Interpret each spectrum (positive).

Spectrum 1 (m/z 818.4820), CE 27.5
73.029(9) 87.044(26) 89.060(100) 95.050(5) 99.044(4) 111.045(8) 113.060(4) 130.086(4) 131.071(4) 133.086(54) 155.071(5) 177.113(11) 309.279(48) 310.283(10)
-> Fragments with one fitting formula: 89.060 C4H9O2+, 87.044 C4H7O2+, 73.029 C3H5O2+. Formula: undetermined. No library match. The spectrum may be mixed. Retention 3.5 min.

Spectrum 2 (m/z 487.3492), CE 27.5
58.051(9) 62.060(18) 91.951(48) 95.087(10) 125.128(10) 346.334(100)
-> Precursor loses C2H8NO4P to 346.334. Fragments with one fitting formula: 95.087 C7H11+, 62.060 C2H8NO+. Formula: undetermined. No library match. The spectrum may be mixed. Retention 3.5 min.

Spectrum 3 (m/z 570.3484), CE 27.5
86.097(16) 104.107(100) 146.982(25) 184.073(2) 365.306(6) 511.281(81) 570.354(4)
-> Tentatively the lipid LPC 20:2 (C28H54NO7P, [M+Na]+). Estimated probability 0.54. Retention 3.5 min.
Peak assignments: 86.097 C5H12N+; 104.107 C5H14NO+; 146.982 C2H5NaO4P+; 511.281 C25H45NaO7P+ (C3H9N lost); 570.354 precursor

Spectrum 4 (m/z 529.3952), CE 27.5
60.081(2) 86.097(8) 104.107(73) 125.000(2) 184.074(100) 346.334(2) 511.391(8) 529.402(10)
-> Fragments with one fitting formula: 104.107 C5H14NO+, 86.097 C5H12N+. Formula candidates: C25H58N2O7P+ 0.17. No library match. Retention 3.5 min.

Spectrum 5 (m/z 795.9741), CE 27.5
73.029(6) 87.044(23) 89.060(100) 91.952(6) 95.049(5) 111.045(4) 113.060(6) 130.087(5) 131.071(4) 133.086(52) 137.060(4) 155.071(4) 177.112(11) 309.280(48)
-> Fragments with one fitting formula: 89.060 C4H9O2+, 87.044 C4H7O2+, 73.029 C3H5O2+. Formula: undetermined. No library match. The spectrum may be mixed. Retention 3.6 min.

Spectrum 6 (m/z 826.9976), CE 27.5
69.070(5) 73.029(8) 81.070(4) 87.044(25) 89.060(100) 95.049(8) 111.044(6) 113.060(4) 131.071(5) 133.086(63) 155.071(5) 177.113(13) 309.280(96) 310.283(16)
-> Fragments with one fitting formula: 89.060 C4H9O2+, 87.044 C4H7O2+, 73.029 C3H5O2+, 69.070 C5H9+. Formula: undetermined. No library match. The spectrum may be mixed. Retention 3.6 min.

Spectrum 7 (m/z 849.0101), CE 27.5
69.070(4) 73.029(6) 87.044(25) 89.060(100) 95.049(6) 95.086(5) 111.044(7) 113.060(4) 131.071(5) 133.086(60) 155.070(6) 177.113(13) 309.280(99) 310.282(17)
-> Fragments with one fitting formula: 89.060 C4H9O2+, 87.044 C4H7O2+, 73.029 C3H5O2+. Formula: undetermined. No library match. The spectrum may be mixed. Retention 3.6 min.

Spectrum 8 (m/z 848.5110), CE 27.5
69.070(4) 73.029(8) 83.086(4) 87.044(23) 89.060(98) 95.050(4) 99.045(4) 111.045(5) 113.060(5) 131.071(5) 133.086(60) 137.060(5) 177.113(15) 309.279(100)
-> Fragments with one fitting formula: 89.060 C4H9O2+, 87.044 C4H7O2+, 73.029 C3H5O2+. Formula: undetermined. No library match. The spectrum may be mixed. Retention 3.6 min.

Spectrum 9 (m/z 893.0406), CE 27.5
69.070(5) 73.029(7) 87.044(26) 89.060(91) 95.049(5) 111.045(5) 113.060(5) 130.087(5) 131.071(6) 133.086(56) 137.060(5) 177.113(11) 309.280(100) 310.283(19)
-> Fragments with one fitting formula: 89.060 C4H9O2+, 87.044 C4H7O2+, 73.029 C3H5O2+. Formula: undetermined. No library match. The spectrum may be mixed. Retention 3.6 min.

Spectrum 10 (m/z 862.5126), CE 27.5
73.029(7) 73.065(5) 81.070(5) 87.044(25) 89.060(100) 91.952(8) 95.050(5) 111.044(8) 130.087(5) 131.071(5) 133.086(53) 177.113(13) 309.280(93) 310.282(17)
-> Fragments with one fitting formula: 89.060 C4H9O2+, 87.044 C4H7O2+, 81.070 C6H9+, 73.029 C3H5O2+. Formula: undetermined. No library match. The spectrum may be mixed. Retention 3.6 min.

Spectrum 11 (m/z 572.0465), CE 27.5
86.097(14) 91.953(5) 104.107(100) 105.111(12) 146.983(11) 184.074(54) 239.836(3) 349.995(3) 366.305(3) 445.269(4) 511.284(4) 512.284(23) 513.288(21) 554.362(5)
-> Fragments with one fitting formula: 104.107 C5H14NO+, 86.097 C5H12N+. Formula: undetermined. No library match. The spectrum may be mixed. Retention 3.6 min.

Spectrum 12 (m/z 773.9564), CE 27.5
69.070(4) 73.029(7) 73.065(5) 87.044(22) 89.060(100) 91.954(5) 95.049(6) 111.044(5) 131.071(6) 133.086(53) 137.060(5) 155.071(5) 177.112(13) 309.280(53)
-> Fragments with one fitting formula: 89.060 C4H9O2+, 87.044 C4H7O2+, 73.029 C3H5O2+. Formula: undetermined. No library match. The spectrum may be mixed. Retention 3.6 min.

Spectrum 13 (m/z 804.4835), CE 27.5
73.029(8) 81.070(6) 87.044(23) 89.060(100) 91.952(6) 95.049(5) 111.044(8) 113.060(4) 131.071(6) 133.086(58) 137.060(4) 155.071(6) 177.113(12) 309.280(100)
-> Fragments with one fitting formula: 89.060 C4H9O2+, 87.044 C4H7O2+, 81.070 C6H9+, 73.029 C3H5O2+. Formula: undetermined. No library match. The spectrum may be mixed. Retention 3.6 min.

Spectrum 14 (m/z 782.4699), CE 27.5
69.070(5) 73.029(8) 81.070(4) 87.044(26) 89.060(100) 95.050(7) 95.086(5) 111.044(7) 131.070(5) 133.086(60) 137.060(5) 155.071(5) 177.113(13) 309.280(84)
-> Fragments with one fitting formula: 89.060 C4H9O2+, 87.044 C4H7O2+, 73.029 C3H5O2+, 69.070 C5H9+. Formula: undetermined. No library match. The spectrum may be mixed. Retention 3.6 min.

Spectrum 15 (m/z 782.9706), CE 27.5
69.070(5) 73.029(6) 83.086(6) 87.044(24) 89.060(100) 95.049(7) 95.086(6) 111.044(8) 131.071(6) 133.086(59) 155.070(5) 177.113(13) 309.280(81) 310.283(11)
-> Fragments with one fitting formula: 95.086 C7H11+, 89.060 C4H9O2+, 87.044 C4H7O2+, 83.086 C6H11+, 73.029 C3H5O2+, 69.070 C5H9+. Formula: undetermined. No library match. The spectrum may be mixed. Retention 3.6 min.

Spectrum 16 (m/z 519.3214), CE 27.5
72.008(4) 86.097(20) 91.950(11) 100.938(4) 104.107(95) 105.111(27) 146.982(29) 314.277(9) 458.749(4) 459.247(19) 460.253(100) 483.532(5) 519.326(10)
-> Tentative composition C24H50NNaO7P+. What was isolated is the M+1 isotope of that ion. Estimated probability 0.58. Retention 3.6 min.

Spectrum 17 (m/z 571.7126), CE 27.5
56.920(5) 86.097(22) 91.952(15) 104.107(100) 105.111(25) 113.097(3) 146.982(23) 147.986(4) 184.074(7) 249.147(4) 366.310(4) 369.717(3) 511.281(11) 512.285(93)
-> Fragments with one fitting formula: 104.107 C5H14NO+, 86.097 C5H12N+. Formula: undetermined. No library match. The spectrum may be mixed. Retention 3.6 min.

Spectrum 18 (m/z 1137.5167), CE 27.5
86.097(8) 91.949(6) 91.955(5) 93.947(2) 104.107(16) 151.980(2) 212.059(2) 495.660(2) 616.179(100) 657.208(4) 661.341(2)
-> Fragments with one fitting formula: 104.107 C5H14NO+, 86.097 C5H12N+. Formula: undetermined. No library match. Retention 3.7 min.

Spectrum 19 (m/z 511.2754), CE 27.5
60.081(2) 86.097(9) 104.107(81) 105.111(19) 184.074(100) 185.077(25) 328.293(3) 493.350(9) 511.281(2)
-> Fragments with one fitting formula: 104.107 C5H14NO+, 86.097 C5H12N+. Formula: undetermined. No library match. The spectrum may be mixed. Retention 3.7 min.

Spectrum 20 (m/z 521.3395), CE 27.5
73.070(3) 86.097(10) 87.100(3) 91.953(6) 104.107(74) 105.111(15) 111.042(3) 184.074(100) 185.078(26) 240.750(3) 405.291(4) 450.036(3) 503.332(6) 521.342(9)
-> Tentatively the lipid LPC 18:2 (C26H50NO7P, [M+H]+). What was isolated is the M+1 isotope of that ion. Estimated probability 0.52. Retention 3.7 min.

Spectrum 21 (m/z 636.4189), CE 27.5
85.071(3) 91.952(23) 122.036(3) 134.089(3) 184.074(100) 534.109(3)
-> Formula candidates: C32H59N3NaO8+ 0.08. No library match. Retention 3.7 min.

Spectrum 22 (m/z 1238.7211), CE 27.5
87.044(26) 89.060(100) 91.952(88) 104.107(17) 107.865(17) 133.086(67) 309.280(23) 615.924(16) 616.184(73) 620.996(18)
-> Fragments with one fitting formula: 104.107 C5H14NO+, 89.060 C4H9O2+, 87.044 C4H7O2+. Formula: undetermined. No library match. Retention 3.7 min.

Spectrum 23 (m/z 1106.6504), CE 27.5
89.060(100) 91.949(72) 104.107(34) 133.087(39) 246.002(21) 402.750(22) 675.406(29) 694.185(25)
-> Fragments with one fitting formula: 104.107 C5H14NO+, 89.060 C4H9O2+. Formula: undetermined. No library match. Retention 3.7 min.

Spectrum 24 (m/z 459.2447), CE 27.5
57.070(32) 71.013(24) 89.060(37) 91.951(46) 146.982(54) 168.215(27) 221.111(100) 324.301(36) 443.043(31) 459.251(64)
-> Fragments with one fitting formula: 89.060 C4H9O2+, 71.013 C3H3O2+, 57.070 C4H9+. Formula: undetermined. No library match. Retention 3.7 min.

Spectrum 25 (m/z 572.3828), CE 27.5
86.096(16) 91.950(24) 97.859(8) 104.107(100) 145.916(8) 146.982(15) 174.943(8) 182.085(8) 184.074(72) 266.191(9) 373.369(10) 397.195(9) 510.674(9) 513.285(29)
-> Fragments with one fitting formula: 104.107 C5H14NO+, 86.096 C5H12N+. Formula: undetermined. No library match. The spectrum may be mixed. Retention 3.7 min.

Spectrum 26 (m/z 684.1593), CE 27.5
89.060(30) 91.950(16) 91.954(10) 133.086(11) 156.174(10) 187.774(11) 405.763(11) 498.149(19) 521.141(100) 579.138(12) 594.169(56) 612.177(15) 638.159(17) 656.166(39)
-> Precursor loses CO to 656.166, CH2O2 to 638.159. Fragments with one fitting formula: 156.174 C10H22N+, 89.060 C4H9O2+. Formula: undetermined. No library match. Retention 3.7 min.

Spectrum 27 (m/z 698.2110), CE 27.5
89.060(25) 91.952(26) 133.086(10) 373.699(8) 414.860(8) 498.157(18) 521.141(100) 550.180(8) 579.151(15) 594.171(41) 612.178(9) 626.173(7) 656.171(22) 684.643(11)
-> Precursor loses C3H6 to 656.171. Fragments with one fitting formula: 89.060 C4H9O2+. Formula: undetermined. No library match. Retention 3.7 min.

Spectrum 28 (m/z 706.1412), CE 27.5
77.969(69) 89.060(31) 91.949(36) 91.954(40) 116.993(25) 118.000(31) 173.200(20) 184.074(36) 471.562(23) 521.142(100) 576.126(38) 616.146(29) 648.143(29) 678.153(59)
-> Precursor loses CO to 678.153. Fragments with one fitting formula: 173.200 C10H25N2+, 89.060 C4H9O2+. Formula: undetermined. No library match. Retention 3.7 min.

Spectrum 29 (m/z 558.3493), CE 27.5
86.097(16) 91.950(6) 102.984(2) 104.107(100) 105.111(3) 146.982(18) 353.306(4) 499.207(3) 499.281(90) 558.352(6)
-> Tentatively the lipid LPC 19:1 (C27H54NO7P, [M+Na]+). Estimated probability 0.50. Retention 3.8 min.
Peak assignments: 86.097 C5H12N+; 104.107 C5H14NO+; 146.982 C2H5NaO4P+; 499.281 C24H45NaO7P+ (C3H9N lost); 558.352 precursor

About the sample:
Species: Mus musculus
Acquired on: Thermo Q Exactive Orbitrap
Run details: medium: linoleic acid-enriched diet; material: blood plasma; treatment: vehicle; chromatography: Reversed phase; Thermo Acclaim C30 (150 x 2.1mm,3um); diet: LA; sample source: Plasma
Title: Diet modulates the protective effects of dimethyl fumarate mediated by the immunometabolic neutrophil receptor HCA2 - Lipidomics
